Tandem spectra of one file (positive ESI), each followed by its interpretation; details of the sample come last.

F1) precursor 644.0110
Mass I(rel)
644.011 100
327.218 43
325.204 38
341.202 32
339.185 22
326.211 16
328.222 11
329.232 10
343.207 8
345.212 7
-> Reads as inorganic or metal-containing ion. A better scan would help confirm this. Eluted at 0.0 min.

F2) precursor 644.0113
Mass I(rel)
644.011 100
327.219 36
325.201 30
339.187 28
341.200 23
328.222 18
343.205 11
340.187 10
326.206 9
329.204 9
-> Reads as inorganic or metal-containing ion. A better scan would help confirm this. Eluted at 0.1 min.

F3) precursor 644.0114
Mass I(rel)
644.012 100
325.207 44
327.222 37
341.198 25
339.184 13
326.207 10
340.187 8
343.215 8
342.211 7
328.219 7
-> Reads as inorganic or metal-containing ion. A better scan would help confirm this. Eluted at 0.1 min.

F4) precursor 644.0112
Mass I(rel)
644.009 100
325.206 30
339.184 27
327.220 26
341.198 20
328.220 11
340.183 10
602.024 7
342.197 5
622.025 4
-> Reads as inorganic or metal-containing ion. A better scan would help confirm this. Eluted at 0.1 min.

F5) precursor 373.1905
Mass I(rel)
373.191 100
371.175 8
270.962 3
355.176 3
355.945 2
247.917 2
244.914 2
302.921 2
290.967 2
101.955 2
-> Tentative composition C24H25N2O2+. Another ion of the same compound would help confirm this. Eluted at 2.1 min.

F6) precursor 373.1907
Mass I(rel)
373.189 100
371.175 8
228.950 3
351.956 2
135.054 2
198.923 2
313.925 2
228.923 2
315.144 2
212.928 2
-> Tentative composition C24H25N2O2+. Another ion of the same compound would help confirm this. Eluted at 2.1 min.

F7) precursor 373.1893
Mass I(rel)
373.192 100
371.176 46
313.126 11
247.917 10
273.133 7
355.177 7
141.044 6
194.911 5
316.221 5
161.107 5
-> Mass differences fit H2O to 355.177. Small ions: 161.107 C10H13N2+, 141.044 C9H5N2+. Formula: undetermined. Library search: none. Eluted at 2.8 min.

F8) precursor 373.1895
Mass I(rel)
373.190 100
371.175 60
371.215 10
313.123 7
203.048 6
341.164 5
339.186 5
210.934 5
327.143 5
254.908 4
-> Formula: undetermined. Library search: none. Eluted at 3.1 min.

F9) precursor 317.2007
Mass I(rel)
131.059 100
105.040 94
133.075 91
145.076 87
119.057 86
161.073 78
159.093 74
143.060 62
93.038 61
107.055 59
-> Small ions: 145.076 C9H9N2+, 143.060 C9H7N2+. Formula: undetermined. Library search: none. Eluted at 3.2 min.

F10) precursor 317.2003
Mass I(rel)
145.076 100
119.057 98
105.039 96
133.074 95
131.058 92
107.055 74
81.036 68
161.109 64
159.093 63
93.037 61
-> Small ions: 145.076 C9H9N2+. Formula: undetermined. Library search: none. Eluted at 3.2 min.

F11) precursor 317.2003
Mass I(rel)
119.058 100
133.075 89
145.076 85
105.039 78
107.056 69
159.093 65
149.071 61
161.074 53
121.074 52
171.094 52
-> Small ions: 145.076 C9H9N2+. Formula: undetermined. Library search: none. Eluted at 3.2 min.

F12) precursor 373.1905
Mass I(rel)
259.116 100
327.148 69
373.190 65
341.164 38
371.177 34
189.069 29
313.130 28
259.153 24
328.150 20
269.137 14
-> Mass differences fit CH4O to 341.164, C2H6O to 327.148. Formula: undetermined. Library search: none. Eluted at 3.3 min.

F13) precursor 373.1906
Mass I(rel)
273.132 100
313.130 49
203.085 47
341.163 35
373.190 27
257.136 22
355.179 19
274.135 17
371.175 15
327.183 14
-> Mass differences fit H2O to 355.179, CH4O to 341.163. Formula: undetermined. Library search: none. Eluted at 3.4 min.

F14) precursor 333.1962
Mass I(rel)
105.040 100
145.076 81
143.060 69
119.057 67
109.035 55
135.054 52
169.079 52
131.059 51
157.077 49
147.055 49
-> Small ions: 145.076 C9H9N2+, 143.060 C9H7N2+. Formula: undetermined. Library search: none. Eluted at 3.4 min.

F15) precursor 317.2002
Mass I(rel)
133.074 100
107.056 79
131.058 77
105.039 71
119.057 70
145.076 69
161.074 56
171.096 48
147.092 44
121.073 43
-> Small ions: 145.076 C9H9N2+. Formula: undetermined. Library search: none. Eluted at 3.4 min.

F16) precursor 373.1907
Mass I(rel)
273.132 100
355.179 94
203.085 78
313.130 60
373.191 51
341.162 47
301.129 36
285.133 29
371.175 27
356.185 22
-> Mass differences fit H2O to 355.179. Formula: undetermined. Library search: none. Eluted at 3.5 min.

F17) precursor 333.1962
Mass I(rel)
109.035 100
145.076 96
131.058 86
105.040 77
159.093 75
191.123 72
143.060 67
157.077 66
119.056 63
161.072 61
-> Small ions: 145.076 C9H9N2+, 143.060 C9H7N2+. Formula: undetermined. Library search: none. Eluted at 3.5 min.

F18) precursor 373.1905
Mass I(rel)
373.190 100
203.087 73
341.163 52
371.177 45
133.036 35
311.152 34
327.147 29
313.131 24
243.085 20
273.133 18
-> Mass differences fit CH4O to 341.163, C2H6O to 327.147. Formula: undetermined. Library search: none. Eluted at 3.6 min.

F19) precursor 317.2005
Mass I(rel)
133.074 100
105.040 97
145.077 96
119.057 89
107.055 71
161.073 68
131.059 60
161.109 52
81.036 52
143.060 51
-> Formula: undetermined. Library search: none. Eluted at 3.6 min.

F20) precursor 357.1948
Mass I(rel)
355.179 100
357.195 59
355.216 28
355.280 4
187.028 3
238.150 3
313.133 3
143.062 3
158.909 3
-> Tentative formulas, best first: C17H30N2O4P+, score 0.08. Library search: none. Eluted at 3.8 min.

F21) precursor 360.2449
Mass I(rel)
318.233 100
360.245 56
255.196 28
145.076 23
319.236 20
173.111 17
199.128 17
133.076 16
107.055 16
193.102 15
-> Mass differences fit C2H2O to 318.233. Small ions: 145.076 C9H9N2+. Formula: undetermined. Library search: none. Eluted at 5.1 min.

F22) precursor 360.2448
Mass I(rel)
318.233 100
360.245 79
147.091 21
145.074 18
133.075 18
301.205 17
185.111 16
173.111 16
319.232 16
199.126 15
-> Mass differences fit C2H2O to 318.233. Formula: undetermined. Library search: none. Eluted at 5.1 min.

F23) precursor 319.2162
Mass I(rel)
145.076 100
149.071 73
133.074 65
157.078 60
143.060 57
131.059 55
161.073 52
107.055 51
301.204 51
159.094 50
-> Small ions: 145.076 C9H9N2+, 143.060 C9H7N2+. Formula: undetermined. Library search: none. Eluted at 5.2 min.

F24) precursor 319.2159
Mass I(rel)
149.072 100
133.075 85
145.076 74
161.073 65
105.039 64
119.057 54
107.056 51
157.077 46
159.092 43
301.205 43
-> Mass differences fit H2O to 301.205. Small ions: 159.092 C10H11N2+, 145.076 C9H9N2+. Possible markers: 159.092 (tryptophan immonium). Formula: undetermined. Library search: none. Eluted at 5.2 min.

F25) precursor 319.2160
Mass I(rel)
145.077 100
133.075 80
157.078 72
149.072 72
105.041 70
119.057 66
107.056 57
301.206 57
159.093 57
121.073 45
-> Mass differences fit H2O to 301.206. Formula: undetermined. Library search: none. Eluted at 5.3 min.

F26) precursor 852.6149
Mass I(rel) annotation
667.604 100 C45H79O3+
668.607 44
428.309 13
669.612 12
113.103 11
519.203 7
666.589 6
309.305 5
226.931 5
169.173 5
-> Tentative composition C48H87NO9P+. Eluted at 6.2 min.

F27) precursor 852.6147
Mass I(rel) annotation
667.604 100 C45H79O3+
668.606 54
669.611 14
113.103 9
428.306 7
85.068 7
127.121 7
253.274 5
309.306 5
665.591 5
-> Tentative composition C48H87NO9P+. Eluted at 6.7 min.

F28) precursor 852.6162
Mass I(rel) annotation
667.603 100 C45H79O3+
668.606 64
669.612 21
665.584 11 C38H82O6P+
428.312 10
127.122 8
253.273 8
71.049 7 C4H7O+
155.157 5
99.084 4
-> Tentative composition C48H87NO9P+. Eluted at 6.7 min.

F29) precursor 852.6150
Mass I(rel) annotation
667.602 100 C45H79O3+
668.607 45
85.068 11
665.582 9 C38H82O6P+
99.086 7
669.607 7
184.053 5
183.193 4
155.154 4
169.172 4
-> Tentative composition C48H87NO9P+. Eluted at 6.7 min.

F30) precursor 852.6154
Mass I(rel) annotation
667.603 100 C45H79O3+
668.607 50
669.607 11
428.308 11
85.068 7
169.173 5
665.589 5 C45H77O3+
666.585 4
155.156 4
127.121 4
-> Tentative composition C48H87NO9P+. Eluted at 7.3 min.

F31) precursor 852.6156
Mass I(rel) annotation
667.603 100 C45H79O3+
668.605 48
669.615 15
85.066 9
428.312 8 C20H47NO6P+
665.592 8
113.104 5
71.049 5 C4H7O+
127.122 4
184.052 4
-> Tentative composition C48H87NO9P+. Eluted at 7.4 min.

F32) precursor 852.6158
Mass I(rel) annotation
667.602 100 C45H79O3+
668.608 62 C45H80O3+•
669.610 11
85.067 9
428.312 6
141.140 6
184.051 5
113.103 5
425.302 5 C21H46O6P+
127.122 5
-> Tentative composition C48H87NO9P+. Eluted at 7.4 min.

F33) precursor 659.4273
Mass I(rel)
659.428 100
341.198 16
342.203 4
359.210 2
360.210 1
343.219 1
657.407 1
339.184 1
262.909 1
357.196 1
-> Likely formula C40H60O6 ([M+Na]+, ion C40H60NaO6+). Eluted at 7.6 min.

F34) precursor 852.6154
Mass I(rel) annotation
667.603 100 C45H79O3+
668.608 58
184.053 16
669.608 15
85.068 9
428.310 7
425.299 5
99.086 4
665.587 4 C45H77O3+
127.120 4
-> Tentative composition C48H87NO9P+. Eluted at 7.9 min.

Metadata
Acquired on: maXis
Study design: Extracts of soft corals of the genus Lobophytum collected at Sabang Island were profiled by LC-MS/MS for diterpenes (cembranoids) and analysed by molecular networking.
This injection: run type: standard
Project: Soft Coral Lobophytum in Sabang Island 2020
